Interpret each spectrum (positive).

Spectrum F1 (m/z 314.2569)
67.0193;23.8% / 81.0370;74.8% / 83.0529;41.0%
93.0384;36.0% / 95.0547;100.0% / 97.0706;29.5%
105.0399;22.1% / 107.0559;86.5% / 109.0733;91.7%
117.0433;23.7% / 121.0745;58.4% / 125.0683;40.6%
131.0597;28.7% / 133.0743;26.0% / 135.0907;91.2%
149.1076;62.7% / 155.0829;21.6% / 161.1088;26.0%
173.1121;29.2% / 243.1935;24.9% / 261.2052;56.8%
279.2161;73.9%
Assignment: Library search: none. No formula scored well. Small ions: 149.1076 C9H13N2+, 131.0597 C8H7N2+. Observed at 5.4 min.

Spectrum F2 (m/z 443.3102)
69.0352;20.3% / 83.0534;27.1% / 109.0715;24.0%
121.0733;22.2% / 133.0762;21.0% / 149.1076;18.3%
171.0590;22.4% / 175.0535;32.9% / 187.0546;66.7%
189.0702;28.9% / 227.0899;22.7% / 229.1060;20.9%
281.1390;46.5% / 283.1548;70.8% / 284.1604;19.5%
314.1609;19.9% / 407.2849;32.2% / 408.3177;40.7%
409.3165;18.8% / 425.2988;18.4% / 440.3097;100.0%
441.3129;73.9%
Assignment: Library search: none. No formula scored well. Precursor loses H2O to 425.2988. Small ions: 149.1076 C9H13N2+, 133.0762 C8H9N2+. Observed at 6.1 min.

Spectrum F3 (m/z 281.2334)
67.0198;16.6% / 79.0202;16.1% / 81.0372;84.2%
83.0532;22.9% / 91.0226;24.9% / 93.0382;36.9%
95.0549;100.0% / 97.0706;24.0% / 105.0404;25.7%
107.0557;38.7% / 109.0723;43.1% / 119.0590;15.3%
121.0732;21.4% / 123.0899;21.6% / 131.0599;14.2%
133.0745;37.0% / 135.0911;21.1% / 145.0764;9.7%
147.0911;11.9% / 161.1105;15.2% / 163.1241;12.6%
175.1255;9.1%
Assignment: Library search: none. No formula scored well. Small ions: 135.0911 C8H11N2+. Observed at 5.6 min.

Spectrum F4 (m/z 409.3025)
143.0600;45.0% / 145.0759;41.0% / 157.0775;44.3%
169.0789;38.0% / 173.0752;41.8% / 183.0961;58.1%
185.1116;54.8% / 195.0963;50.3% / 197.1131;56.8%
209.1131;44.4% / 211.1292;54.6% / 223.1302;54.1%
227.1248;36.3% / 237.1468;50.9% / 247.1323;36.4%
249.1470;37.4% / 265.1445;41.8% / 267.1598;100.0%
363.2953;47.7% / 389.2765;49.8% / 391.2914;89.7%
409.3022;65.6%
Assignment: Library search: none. No formula scored well. Precursor loses H2O to 391.2914, CH2O2 to 363.2953. Small ions: 145.0759 C9H9N2+, 143.0600 C9H7N2+. Observed at 5.4 min.

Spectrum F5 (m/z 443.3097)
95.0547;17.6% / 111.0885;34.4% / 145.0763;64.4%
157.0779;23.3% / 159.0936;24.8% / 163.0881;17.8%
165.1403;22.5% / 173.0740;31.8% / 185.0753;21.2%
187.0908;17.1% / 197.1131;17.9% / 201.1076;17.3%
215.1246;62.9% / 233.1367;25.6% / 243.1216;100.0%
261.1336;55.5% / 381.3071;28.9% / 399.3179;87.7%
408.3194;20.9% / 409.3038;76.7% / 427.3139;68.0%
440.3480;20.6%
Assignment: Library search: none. No formula scored well. Precursor loses CO2 to 399.3179. Small ions: 145.0763 C9H9N2+. Observed at 5.6 min.

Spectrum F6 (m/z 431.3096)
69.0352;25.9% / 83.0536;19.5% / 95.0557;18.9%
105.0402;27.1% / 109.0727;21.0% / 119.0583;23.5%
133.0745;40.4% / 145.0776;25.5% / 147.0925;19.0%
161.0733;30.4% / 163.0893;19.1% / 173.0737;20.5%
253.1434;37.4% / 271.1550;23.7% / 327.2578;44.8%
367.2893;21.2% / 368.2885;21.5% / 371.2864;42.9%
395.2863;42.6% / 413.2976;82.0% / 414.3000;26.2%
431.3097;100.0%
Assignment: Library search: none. No formula scored well. Precursor loses H2O to 413.2976, 2 H2O to 395.2863, C2H4O2 to 371.2864. Observed at 5.7 min.

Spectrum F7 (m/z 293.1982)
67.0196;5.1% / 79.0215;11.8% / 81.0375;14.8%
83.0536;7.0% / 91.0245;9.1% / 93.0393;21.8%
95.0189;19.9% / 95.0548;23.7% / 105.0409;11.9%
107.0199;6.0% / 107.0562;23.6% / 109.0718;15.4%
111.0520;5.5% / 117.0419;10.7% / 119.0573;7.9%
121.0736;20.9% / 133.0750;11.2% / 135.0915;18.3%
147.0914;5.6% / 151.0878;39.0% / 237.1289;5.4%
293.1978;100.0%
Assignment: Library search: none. No formula scored well. Small ions: 147.0914 C9H11N2+, 135.0915 C8H11N2+. Observed at 5.5 min.

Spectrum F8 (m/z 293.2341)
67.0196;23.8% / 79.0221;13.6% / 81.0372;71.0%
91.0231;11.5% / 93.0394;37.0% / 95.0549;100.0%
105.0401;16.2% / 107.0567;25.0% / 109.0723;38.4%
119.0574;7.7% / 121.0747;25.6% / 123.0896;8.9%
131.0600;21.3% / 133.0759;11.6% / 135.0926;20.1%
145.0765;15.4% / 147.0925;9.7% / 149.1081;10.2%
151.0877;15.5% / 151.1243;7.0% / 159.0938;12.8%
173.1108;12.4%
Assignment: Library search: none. No formula scored well. Small ions: 133.0759 C8H9N2+. Observed at 5.6 min.

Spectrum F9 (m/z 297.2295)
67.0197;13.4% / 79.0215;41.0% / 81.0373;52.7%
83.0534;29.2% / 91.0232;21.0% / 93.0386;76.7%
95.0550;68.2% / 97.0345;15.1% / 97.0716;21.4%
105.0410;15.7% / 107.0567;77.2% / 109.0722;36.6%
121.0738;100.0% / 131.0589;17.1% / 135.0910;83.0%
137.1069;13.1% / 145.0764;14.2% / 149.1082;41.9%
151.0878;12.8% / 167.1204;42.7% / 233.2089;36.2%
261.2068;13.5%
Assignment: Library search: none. No formula scored well. Precursor loses 2 H2O to 261.2068. Small ions: 137.1069 C8H13N2+, 135.0910 C8H11N2+. Observed at 5.4 min.

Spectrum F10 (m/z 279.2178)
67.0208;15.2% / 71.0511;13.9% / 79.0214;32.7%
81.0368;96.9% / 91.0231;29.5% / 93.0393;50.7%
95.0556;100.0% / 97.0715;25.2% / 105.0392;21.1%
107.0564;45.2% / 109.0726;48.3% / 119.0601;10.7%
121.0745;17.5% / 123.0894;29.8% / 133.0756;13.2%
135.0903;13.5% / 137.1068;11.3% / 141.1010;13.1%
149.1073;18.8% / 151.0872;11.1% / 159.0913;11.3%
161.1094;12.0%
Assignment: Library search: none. No formula scored well. Small ions: 149.1073 C9H13N2+, 137.1068 C8H13N2+, 133.0756 C8H9N2+, 119.0601 C7H7N2+. Observed at 5.6 min.

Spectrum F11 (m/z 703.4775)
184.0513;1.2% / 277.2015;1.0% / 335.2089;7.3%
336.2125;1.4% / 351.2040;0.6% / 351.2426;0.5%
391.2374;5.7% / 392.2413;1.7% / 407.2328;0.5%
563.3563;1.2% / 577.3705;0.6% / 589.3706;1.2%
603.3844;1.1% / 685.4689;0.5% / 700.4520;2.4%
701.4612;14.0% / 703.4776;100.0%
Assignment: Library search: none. No formula scored well. Observed at 5.9 min.

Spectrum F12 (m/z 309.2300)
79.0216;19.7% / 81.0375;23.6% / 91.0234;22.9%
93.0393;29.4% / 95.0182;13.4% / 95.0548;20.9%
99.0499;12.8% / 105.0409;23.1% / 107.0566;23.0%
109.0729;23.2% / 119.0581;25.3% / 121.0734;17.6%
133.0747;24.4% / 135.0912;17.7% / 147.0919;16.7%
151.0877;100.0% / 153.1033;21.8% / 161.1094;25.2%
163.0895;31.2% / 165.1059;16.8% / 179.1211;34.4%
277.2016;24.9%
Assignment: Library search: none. No formula scored well. Small ions: 147.0919 C9H11N2+, 135.0912 C8H11N2+. Observed at 5.8 min.

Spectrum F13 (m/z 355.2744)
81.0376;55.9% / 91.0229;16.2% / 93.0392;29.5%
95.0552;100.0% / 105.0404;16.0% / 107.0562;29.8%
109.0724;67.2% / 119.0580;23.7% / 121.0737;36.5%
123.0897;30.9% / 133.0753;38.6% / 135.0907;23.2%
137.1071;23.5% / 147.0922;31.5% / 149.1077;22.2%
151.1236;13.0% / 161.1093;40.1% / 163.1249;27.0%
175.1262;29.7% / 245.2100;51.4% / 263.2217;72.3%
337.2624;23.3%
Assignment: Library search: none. No formula scored well. Precursor loses H2O to 337.2624. Small ions: 151.1236 C9H15N2+, 149.1077 C9H13N2+, 137.1071 C8H13N2+, 133.0753 C8H9N2+. Observed at 5.7 min.

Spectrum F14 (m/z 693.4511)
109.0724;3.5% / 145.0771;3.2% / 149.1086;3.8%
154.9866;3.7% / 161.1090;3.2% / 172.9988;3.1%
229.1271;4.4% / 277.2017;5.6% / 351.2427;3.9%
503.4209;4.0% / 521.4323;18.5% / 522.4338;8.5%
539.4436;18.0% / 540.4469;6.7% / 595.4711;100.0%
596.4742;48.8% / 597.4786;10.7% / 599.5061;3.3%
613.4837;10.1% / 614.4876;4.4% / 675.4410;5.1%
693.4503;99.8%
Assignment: C39H66O8P+; most likely C39H65O8P as [M+H]+. No structure assigned. A better scan would help confirm this. Observed at 5.9 min.
Annotated peaks: 277.2017: C14H29O5+; 503.4209: C29H60O4P+; 595.4711: C39H63O4+ loss of H3PO4; 613.4837: C39H65O5+ loss of HPO3; 675.4410: C39H64O7P+ loss of H2O; 693.4503: C39H66O8P+ precursor

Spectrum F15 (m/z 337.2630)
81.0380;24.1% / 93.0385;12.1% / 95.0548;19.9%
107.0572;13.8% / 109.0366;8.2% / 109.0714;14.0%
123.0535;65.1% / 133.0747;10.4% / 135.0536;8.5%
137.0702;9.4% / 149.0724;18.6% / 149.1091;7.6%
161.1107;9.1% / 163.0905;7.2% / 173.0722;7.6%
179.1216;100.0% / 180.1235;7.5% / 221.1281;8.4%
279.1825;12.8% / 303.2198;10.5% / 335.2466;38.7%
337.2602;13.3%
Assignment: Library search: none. No formula scored well. Observed at 5.7 min.

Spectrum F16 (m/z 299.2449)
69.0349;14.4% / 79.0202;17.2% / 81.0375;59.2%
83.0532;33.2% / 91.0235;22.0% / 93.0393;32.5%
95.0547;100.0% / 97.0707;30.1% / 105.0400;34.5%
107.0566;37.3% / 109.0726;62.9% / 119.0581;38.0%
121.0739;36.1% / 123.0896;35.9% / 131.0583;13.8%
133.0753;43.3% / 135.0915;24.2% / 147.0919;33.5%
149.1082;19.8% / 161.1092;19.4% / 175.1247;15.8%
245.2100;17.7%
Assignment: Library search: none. No formula scored well. Small ions: 135.0915 C8H11N2+. Observed at 5.6 min.

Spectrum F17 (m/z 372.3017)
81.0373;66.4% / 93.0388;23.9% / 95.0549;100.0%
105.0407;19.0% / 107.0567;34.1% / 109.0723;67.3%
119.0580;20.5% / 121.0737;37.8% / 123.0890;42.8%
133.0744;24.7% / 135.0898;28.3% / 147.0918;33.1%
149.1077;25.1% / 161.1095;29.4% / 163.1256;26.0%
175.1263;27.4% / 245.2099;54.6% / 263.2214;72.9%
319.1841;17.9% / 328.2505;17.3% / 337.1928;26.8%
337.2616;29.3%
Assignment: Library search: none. No formula scored well. Small ions: 149.1077 C9H13N2+, 147.0918 C9H11N2+. Observed at 5.8 min.

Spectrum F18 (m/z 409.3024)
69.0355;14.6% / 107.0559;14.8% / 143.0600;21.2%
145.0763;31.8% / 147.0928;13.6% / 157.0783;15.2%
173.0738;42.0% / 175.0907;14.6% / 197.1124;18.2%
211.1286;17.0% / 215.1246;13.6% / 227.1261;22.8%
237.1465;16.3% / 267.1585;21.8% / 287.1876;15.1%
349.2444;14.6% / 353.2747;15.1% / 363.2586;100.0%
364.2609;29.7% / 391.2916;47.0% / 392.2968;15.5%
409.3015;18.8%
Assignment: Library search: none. No formula scored well. Precursor loses H2O to 391.2916, C2H6O to 363.2586. Small ions: 145.0763 C9H9N2+, 143.0600 C9H7N2+. Observed at 5.8 min.

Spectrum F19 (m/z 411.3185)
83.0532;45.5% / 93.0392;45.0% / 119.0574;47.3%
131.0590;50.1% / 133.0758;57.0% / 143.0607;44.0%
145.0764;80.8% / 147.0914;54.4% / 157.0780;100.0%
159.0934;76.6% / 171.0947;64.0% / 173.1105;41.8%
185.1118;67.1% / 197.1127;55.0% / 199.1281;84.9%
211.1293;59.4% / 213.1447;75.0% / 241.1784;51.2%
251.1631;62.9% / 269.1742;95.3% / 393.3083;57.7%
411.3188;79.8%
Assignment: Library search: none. No formula scored well. Precursor loses H2O to 393.3083. Small ions: 147.0914 C9H11N2+, 145.0764 C9H9N2+, 143.0607 C9H7N2+, 133.0758 C8H9N2+. Observed at 6.0 min.

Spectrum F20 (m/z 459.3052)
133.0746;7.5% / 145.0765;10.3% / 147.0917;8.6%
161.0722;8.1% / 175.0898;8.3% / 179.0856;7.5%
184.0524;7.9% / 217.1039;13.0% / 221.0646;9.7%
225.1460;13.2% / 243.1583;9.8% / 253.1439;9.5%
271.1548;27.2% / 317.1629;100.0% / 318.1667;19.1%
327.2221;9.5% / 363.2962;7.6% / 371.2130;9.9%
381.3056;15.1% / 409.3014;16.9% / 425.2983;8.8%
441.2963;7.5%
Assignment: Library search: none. No formula scored well. Small ions: 147.0917 C9H11N2+. Observed at 5.5 min.

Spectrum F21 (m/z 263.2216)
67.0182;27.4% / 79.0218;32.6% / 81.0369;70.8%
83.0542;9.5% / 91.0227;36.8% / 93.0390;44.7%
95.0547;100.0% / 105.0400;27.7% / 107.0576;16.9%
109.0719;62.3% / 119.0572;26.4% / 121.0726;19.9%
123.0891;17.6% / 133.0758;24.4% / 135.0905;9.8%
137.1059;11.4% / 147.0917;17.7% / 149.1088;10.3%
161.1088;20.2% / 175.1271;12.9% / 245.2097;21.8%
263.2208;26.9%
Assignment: Ion formula probably C14H31O4+. May be an in-source fragment. Some main peaks are unassigned, so the spectrum may be mixed. Observed at 5.7 min.

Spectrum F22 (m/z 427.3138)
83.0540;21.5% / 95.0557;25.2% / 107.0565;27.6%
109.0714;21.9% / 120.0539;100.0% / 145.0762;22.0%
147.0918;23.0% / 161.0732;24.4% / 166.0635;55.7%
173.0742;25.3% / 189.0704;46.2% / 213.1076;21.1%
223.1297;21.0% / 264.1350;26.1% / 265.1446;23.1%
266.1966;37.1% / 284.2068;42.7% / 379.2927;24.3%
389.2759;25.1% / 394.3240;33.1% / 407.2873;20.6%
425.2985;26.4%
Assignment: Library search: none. No formula scored well. Small ions: 147.0918 C9H11N2+, 145.0762 C9H9N2+. Observed at 6.0 min.

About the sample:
Organism or sample type: Clitocybe nuda
Acquired on: impact HD
Extract: methanol
Setting: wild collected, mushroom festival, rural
Material: mushroom fruiting body tissue
Project: Mount Pisgah Mushrooms 2019 Samples
